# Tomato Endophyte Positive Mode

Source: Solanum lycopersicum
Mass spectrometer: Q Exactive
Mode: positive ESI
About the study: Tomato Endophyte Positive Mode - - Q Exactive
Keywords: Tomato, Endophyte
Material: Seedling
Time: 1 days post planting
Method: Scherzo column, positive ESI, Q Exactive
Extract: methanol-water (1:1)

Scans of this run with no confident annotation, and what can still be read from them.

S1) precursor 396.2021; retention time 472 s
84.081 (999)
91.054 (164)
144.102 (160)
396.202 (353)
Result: Ion formula probably C20H30NO7+.
Peak assignments: 84.081 C5H10N+ | 91.054 C7H7+ | 144.102 C7H14NO2+ | 396.202 C20H30NO7+ precursor

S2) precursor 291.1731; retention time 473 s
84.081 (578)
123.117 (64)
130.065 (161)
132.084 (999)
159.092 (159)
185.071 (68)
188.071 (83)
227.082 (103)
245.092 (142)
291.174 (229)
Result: Likely formula C13H26N2O3S ([M+H]+, ion C13H27N2O3S+). Class: Carboxylic acids and derivatives. A better scan would help confirm this.
Peak assignments: 84.081 C5H10N+ | 123.117 C9H15+ | 130.065 C9H8N+ | 132.084 C6H14NS+ | 159.092 C10H11N2+ | 291.174 C13H27N2O3S+ precursor

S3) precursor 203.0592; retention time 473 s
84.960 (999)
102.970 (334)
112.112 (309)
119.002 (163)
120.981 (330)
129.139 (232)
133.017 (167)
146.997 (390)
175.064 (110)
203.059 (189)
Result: Reads as calcium adduct ion (CaC7H15O4+).

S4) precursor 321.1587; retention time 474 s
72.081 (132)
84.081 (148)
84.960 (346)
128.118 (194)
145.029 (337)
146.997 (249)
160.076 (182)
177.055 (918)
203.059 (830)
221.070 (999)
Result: By mass alone: 128.118 C6H14N3+, 84.081 C5H10N+, 72.081 C4H10N+. Formula: undetermined. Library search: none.

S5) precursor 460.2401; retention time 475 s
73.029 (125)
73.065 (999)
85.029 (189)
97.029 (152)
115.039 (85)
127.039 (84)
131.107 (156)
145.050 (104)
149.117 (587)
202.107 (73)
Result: Ion formula probably C18H38NO12+.
Peak assignments: 73.029 C3H5O2+ | 73.065 C4H9O+ | 85.029 C4H5O2+ | 97.029 C5H5O2+ | 115.039 C5H7O3+ | 127.039 C6H7O3+ | 131.107 C7H15O2+ | 145.050 C6H9O4+ | 149.117 C7H17O3+ | 202.107 C9H16NO4+

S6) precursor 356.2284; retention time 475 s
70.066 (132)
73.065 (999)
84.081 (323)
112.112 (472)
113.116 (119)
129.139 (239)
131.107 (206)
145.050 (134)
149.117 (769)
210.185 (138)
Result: By mass alone: 149.117 C7H17O3+, 131.107 C7H15O2+, 129.139 C7H17N2+, 112.112 C7H14N+, 84.081 C5H10N+, 73.065 C4H9O+, 70.066 C4H8N+. Ranked ion formulas (unconfirmed): C15H34NO8+ (score 0.38, explains 74%); C16H30N5O4+ (score 0.08, explains 86%). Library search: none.

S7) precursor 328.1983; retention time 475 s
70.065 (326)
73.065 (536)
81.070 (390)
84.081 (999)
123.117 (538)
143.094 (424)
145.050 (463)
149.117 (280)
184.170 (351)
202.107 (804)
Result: Ion formula probably C14H26N5O4+. The call may need more than this one scan.
Peak assignments: 70.065 C4H8N+ | 73.065 C4H9O+ | 81.070 C6H9+ | 84.081 C5H10N+ | 123.117 C9H15+ | 145.050 C6H9O4+ | 149.117 C7H17O3+ | 184.170 C11H22NO+ | 202.107 C9H16NO4+

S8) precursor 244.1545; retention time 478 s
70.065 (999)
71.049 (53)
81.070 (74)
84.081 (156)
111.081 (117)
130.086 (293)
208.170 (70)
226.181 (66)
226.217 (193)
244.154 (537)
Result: Ion formula probably C12H22NO4+.
Peak assignments: 70.065 C4H8N+ | 71.049 C4H7O+ | 81.070 C6H9+ | 84.081 C5H10N+ | 111.081 C7H11O+ | 130.086 C6H12NO2+ | 244.154 C12H22NO4+ precursor

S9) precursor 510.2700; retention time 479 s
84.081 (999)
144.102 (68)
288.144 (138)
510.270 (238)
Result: Ion formula probably C26H40NO9+. Another ion of the same compound would help confirm this.
Peak assignments: 84.081 C5H10N+ | 144.102 C7H14NO2+ | 288.144 C13H22NO6+ | 510.270 C26H40NO9+ precursor

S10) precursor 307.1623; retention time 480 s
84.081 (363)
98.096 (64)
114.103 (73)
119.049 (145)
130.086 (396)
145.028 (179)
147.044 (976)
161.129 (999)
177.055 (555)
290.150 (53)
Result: Ion formula probably C14H24N2NaO4+. Another ion of the same compound would help confirm this.
Peak assignments: 84.081 C5H10N+ | 98.096 C6H12N+ | 119.049 C8H7O+ | 130.086 C6H12NO2+ | 145.028 C9H5O2+ | 147.044 C9H7O2+ | 161.129 C7H17N2O2+

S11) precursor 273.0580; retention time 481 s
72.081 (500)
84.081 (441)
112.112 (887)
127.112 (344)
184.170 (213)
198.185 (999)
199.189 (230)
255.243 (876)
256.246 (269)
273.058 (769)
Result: By mass alone: 72.081 C4H10N+. Formula: undetermined. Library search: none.

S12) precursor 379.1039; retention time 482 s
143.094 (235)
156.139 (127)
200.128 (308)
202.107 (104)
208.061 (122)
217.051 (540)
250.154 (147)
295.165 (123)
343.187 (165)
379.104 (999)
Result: Precursor loses C6H10O5 to 217.051. By mass alone: 156.139 C9H18NO+. Formula: undetermined. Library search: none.

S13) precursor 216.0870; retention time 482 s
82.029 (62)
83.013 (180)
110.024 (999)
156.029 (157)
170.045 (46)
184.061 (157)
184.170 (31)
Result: Likely formula C9H13NO5 ([M+H]+, ion C9H14NO5+).
Peak assignments: 82.029 C4H4NO+ | 83.013 C4H3O2+ | 110.024 C5H4NO2+ | 156.029 C6H6NO4+ (C3H8O lost) | 170.045 C7H8NO4+ (C2H6O lost) | 184.061 C8H10NO4+ (CH4O lost)

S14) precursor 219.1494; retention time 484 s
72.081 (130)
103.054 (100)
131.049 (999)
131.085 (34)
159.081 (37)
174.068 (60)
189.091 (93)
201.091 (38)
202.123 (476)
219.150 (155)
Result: Tentatively Cinnamoyl putrescin, NCCCCNC(=O)C=Cc1ccccc1 (C13H18N2O, [M+H]+). Class: Cinnamic acids and derivatives.
Peak assignments: 72.081 C4H10N+ | 103.054 C8H7+ | 131.049 C9H7O+ (C4H12N2 lost) | 202.123 C13H16NO+ (NH3 lost) | 219.150 C13H19N2O+ precursor
Ranked candidates for C13H18N2O [M+H]+: Cinnamoyl putrescin, NCCCCNC(=O)C=Cc1ccccc1 0.65 | other 0.35

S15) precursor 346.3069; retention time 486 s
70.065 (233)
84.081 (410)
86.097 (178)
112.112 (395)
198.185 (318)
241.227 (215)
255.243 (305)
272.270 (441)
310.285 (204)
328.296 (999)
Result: Ion formula probably C18H40N3O3+. Another ion of the same compound would help confirm this.
Peak assignments: 70.065 C4H8N+ | 84.081 C5H10N+ | 86.097 C5H12N+ | 112.112 C7H14N+ | 198.185 C12H24NO+ | 241.227 C14H29N2O+ | 255.243 C15H31N2O+ (C3H9NO2 lost) | 272.270 C15H34N3O+ (C3H6O2 lost) | 310.285 C18H36N3O+ (2 H2O lost) | 328.296 C18H38N3O2+ (H2O lost)
